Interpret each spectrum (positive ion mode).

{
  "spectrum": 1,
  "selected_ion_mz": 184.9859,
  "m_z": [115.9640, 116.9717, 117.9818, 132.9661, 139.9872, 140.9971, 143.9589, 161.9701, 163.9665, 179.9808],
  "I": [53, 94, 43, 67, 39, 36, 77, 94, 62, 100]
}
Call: Likely inorganic or metal-containing ion. A better scan would help confirm this. Elutes at 10.0 min.

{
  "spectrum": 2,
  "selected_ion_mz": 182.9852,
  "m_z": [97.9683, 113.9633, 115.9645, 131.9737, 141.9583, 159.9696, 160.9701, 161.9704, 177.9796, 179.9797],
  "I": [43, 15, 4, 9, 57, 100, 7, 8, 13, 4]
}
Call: Likely inorganic or metal-containing ion. Elutes at 10.0 min.

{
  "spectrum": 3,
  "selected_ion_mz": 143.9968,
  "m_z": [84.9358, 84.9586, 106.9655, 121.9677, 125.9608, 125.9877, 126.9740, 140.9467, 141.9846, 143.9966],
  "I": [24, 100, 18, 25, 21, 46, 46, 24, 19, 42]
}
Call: Likely inorganic or metal-containing ion. A better scan would help confirm this. Elutes at 10.0 min.

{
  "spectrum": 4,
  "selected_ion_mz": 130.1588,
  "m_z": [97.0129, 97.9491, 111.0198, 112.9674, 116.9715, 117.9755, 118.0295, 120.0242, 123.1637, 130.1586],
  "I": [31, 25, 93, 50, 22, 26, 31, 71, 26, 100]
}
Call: Ion formula probably C8H20N+. A better scan would help confirm this. Some main peaks are unassigned, so the spectrum may be mixed. Elutes at 10.0 min.

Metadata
Species: Homo sapiens
Acquired on: maXis
This injection: clinical group: healthy; method: C18 positive ESI, maXis Q-TOF; treatment: personal products resumed; material: skin swab, Armpit; time: week 8
Data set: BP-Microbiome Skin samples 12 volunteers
